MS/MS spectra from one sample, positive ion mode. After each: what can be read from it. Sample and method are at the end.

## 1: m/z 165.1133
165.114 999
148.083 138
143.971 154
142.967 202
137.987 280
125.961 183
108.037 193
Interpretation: Ion formula probably C8H13N4+. This scan alone may not settle the call. Elutes at 597 s.

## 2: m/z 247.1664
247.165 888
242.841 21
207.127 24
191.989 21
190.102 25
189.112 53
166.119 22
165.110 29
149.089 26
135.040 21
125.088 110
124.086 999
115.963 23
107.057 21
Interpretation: The ion is C12H19N6+. This scan alone may not settle the call. Elutes at 598 s.

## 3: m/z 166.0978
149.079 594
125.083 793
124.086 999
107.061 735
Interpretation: Losses from the precursor: C2H2O to 124.086. Main product ions: 124.086 C6H10N3+, 107.061 C6H7N2+. Ion C8H12N3O+, likely [M+H]+ of C8H11N3O; structure open. Elutes at 596 s.

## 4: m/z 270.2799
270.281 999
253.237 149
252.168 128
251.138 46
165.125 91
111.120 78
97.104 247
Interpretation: Ion formula probably C17H36NO+. This scan alone may not settle the call. Elutes at 589 s.

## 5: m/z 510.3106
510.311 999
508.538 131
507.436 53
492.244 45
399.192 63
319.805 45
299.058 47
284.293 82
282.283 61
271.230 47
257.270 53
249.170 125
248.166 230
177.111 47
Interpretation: Ion formula probably C33H40N3O2+. This scan alone may not settle the call. Elutes at 591 s.

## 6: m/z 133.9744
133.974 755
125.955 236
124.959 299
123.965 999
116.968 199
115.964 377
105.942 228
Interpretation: Reads as inorganic or metal-containing ion. Elutes at 598 s.

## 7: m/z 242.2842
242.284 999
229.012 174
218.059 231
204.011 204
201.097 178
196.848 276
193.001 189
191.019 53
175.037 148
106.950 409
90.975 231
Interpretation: Ion formula probably C16H36N+. Much of the strong signal is not assigned to this ion. Elutes at 596 s.

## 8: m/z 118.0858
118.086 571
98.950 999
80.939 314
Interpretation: Ion formula probably C5H12NO2+. This scan alone may not settle the call. Much of the strong signal is not assigned to this ion. Elutes at 596 s.

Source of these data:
Sample origin: Homo sapiens
Instrument: maXis
Study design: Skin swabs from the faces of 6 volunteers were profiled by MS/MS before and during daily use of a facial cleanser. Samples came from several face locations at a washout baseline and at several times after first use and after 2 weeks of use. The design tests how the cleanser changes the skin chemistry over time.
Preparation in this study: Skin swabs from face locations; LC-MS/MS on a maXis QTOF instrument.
Time: day 14, 4 hours after use
Treatment: Colgate facial cleanser
Material: facial skin swab
Title: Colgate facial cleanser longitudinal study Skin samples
Keywords: Facial cleanser, skin, temporal
